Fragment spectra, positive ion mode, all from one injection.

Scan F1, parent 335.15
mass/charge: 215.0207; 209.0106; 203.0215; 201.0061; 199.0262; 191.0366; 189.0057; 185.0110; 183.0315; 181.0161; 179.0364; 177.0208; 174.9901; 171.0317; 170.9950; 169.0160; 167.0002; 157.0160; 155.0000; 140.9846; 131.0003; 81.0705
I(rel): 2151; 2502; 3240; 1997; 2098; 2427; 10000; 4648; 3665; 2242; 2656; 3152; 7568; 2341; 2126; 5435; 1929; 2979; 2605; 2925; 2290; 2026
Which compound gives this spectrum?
Reads as nickel adduct ion (NiC16H27N3O+). RT = 6.6 min

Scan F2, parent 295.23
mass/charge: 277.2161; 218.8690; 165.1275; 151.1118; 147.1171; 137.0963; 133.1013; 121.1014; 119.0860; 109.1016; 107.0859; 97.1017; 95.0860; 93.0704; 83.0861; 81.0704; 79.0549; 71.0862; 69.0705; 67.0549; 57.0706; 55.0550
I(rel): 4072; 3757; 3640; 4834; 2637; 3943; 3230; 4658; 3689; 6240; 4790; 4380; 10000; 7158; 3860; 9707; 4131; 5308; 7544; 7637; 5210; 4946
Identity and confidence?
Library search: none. No formula scored well. Fragments with one fitting formula: 95.0860 C7H11+, 93.0704 C7H9+, 81.0704 C6H9+, 71.0862 C5H11+, 69.0705 C5H9+, 67.0549 C5H7+, 57.0706 C4H9+, 55.0550 C4H7+. RT = 6.6 min

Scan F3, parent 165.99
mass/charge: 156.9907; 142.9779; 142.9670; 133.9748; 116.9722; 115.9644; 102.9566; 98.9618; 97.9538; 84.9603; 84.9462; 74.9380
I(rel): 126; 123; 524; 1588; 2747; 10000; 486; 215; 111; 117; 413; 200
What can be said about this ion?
Reads as inorganic or metal-containing ion. RT = 6.6 min

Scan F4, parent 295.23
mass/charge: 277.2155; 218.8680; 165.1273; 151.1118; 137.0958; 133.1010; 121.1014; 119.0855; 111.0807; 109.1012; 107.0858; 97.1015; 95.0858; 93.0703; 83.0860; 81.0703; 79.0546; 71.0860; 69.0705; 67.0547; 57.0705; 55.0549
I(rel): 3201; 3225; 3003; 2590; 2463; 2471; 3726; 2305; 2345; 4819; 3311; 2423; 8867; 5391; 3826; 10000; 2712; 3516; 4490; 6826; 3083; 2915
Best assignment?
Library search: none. No formula scored well. Fragments with one fitting formula: 95.0858 C7H11+, 93.0703 C7H9+, 83.0860 C6H11+, 81.0703 C6H9+, 71.0860 C5H11+, 69.0705 C5H9+, 67.0547 C5H7+, 57.0705 C4H9+. RT = 6.7 min

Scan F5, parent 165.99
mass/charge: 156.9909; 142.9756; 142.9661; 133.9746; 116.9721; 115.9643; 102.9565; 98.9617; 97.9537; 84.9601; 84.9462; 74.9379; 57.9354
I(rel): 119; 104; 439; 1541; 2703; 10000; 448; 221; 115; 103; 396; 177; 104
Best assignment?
Reads as inorganic or metal-containing ion. RT = 6.7 min

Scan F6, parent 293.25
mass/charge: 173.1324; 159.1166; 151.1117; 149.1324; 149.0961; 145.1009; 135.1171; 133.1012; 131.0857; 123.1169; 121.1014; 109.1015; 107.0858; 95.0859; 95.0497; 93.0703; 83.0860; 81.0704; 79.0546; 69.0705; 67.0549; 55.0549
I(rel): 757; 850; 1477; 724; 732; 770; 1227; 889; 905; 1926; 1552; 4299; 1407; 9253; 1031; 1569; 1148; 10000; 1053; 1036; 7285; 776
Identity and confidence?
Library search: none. No formula scored well. Fragments with one fitting formula: 95.0497 C6H7O+, 93.0703 C7H9+, 83.0860 C6H11+, 81.0704 C6H9+, 79.0546 C6H7+, 69.0705 C5H9+, 67.0549 C5H7+, 55.0549 C4H7+. RT = 6.6 min

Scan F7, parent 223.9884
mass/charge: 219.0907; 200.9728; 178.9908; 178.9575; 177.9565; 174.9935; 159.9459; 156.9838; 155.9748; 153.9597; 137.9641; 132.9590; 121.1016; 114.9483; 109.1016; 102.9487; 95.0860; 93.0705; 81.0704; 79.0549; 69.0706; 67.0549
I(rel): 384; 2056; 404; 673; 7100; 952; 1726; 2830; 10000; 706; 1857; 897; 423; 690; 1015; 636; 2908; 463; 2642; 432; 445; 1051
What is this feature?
Reads as inorganic or metal-containing ion. RT = 6.6 min

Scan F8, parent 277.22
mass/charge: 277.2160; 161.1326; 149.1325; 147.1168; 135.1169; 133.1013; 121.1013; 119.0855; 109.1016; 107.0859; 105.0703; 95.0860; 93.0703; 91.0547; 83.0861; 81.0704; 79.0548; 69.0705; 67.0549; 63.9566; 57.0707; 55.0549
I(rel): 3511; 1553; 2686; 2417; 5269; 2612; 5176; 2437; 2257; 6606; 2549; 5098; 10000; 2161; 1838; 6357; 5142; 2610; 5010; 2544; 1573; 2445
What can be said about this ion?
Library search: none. No formula scored well. Fragments with one fitting formula: 69.0705 C5H9+, 67.0549 C5H7+, 57.0707 C4H9+, 55.0549 C4H7+. RT = 6.6 min

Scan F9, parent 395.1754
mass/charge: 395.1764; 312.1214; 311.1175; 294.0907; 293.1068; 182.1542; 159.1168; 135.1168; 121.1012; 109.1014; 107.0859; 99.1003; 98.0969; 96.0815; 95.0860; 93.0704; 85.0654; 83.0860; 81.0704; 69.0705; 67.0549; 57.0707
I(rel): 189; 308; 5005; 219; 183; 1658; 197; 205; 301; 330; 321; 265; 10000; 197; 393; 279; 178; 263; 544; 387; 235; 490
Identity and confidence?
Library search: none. No formula scored well. Fragments with one fitting formula: 98.0969 C6H12N+, 81.0704 C6H9+. RT = 6.6 min

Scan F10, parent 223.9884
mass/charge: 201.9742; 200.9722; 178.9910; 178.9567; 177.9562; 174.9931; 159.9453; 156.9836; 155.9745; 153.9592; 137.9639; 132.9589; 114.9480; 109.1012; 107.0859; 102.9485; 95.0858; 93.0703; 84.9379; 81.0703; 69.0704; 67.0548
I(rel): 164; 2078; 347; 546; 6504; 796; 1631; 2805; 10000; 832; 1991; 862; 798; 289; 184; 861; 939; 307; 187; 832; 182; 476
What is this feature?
Reads as inorganic or metal-containing ion. RT = 6.7 min

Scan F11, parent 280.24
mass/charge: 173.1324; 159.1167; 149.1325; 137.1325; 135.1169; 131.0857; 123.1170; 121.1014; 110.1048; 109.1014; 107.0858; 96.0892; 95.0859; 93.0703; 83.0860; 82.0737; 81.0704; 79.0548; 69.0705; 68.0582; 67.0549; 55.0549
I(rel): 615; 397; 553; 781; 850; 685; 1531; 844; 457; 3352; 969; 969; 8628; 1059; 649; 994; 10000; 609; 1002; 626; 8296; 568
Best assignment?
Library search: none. No formula scored well. Fragments with one fitting formula: 123.1170 C9H15+, 109.1014 C8H13+, 107.0858 C8H11+, 95.0859 C7H11+, 93.0703 C7H9+, 81.0704 C6H9+, 69.0705 C5H9+, 67.0549 C5H7+. RT = 6.6 min

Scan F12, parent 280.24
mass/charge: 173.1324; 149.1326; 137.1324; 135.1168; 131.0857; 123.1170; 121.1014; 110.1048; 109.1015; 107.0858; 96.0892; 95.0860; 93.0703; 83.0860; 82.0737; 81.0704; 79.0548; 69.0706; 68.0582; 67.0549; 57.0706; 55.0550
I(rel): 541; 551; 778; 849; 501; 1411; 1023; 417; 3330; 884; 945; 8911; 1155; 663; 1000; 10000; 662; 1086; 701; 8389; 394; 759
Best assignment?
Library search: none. No formula scored well. Fragments with one fitting formula: 123.1170 C9H15+, 109.1015 C8H13+, 107.0858 C8H11+, 95.0860 C7H11+, 93.0703 C7H9+, 81.0704 C6H9+, 69.0706 C5H9+, 67.0549 C5H7+. RT = 6.6 min

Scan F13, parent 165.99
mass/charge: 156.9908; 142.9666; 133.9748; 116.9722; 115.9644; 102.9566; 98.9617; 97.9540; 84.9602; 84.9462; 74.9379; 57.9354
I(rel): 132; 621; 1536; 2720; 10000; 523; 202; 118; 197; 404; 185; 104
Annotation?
Reads as inorganic or metal-containing ion. RT = 6.6 min

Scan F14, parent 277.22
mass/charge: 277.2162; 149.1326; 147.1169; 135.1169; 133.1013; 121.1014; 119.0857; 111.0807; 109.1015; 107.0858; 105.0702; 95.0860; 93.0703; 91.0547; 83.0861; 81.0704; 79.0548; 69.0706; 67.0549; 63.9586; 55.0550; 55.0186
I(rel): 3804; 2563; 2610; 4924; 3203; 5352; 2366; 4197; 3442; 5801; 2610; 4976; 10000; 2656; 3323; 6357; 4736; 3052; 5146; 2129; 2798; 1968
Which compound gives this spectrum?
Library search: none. No formula scored well. Fragments with one fitting formula: 69.0706 C5H9+, 67.0549 C5H7+, 55.0550 C4H7+, 55.0186 C3H3O+. RT = 6.6 min

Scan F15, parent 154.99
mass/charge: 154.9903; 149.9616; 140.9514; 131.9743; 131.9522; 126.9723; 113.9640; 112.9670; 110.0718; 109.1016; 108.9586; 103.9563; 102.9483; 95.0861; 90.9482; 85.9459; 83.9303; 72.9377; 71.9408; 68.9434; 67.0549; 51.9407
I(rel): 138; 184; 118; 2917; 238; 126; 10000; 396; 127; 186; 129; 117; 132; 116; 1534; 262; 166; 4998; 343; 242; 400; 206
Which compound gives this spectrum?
Reads as inorganic or metal-containing ion. RT = 6.7 min

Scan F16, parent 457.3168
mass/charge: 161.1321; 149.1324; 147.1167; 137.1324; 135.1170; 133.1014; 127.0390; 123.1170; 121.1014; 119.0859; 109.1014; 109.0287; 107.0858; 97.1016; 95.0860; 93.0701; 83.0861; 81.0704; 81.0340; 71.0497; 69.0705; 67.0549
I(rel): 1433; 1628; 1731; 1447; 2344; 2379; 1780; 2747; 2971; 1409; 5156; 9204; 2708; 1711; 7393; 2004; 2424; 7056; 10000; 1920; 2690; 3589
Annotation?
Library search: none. No formula scored well. Fragments with one fitting formula: 123.1170 C9H15+, 109.1014 C8H13+, 109.0287 C6H5O2+, 107.0858 C8H11+, 95.0860 C7H11+, 81.0704 C6H9+, 81.0340 C5H5O+, 67.0549 C5H7+. RT = 6.6 min

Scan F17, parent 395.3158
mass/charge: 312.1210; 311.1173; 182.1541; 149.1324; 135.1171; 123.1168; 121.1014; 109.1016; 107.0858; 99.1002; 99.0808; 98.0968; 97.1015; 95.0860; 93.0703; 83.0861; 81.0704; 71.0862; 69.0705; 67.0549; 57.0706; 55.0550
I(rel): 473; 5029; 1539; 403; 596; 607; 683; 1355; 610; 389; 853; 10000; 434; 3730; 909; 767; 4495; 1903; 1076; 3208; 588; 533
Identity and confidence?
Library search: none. No formula scored well. Fragments with one fitting formula: 109.1016 C8H13+, 98.0968 C6H12N+, 95.0860 C7H11+, 93.0703 C7H9+, 81.0704 C6H9+, 71.0862 C5H11+, 69.0705 C5H9+, 67.0549 C5H7+. RT = 6.7 min

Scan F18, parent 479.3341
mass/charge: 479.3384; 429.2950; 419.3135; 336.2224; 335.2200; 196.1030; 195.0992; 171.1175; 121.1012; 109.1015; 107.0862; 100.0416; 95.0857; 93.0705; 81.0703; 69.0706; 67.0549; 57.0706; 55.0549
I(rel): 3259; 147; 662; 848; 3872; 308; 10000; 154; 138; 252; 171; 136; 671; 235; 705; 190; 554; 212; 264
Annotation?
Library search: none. No formula scored well. Fragments with one fitting formula: 95.0857 C7H11+, 81.0703 C6H9+, 67.0549 C5H7+. RT = 6.6 min

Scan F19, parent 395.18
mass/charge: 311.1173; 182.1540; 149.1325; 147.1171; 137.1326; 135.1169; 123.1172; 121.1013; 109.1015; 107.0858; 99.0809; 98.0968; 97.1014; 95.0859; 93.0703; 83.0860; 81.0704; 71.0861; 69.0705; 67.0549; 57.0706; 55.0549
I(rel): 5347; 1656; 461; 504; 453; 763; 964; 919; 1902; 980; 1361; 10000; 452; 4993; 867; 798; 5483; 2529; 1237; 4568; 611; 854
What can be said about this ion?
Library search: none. No formula scored well. Fragments with one fitting formula: 109.1015 C8H13+, 99.0809 C6H11O+, 98.0968 C6H12N+, 95.0859 C7H11+, 81.0704 C6H9+, 71.0861 C5H11+, 69.0705 C5H9+, 67.0549 C5H7+. RT = 6.7 min

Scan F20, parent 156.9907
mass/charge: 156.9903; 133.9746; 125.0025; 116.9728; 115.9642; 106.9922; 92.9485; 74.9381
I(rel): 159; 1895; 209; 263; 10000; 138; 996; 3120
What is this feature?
Reads as inorganic or metal-containing ion. RT = 6.7 min

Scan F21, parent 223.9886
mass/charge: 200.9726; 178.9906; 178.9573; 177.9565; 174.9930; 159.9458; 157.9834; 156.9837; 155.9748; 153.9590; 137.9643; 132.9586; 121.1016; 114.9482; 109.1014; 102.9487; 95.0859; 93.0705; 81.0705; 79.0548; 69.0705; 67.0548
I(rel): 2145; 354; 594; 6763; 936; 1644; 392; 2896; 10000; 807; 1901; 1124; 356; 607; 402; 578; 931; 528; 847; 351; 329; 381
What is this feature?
Reads as inorganic or metal-containing ion. RT = 6.6 min

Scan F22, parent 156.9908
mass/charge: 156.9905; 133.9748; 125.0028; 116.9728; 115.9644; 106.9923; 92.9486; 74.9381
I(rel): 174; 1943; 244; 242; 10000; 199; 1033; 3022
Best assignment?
Reads as inorganic or metal-containing ion. RT = 6.6 min

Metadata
Organism or sample type: Euphorbiaceae
MS platform: Q-Exactive Plus
Study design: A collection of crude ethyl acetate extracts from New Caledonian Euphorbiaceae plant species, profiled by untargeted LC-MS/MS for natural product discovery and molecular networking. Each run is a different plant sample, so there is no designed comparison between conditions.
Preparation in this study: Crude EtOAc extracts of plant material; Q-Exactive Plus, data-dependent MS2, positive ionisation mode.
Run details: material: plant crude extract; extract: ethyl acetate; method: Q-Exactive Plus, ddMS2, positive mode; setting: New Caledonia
Project: New Caledonian Euphorbiaceae part1
MassIVE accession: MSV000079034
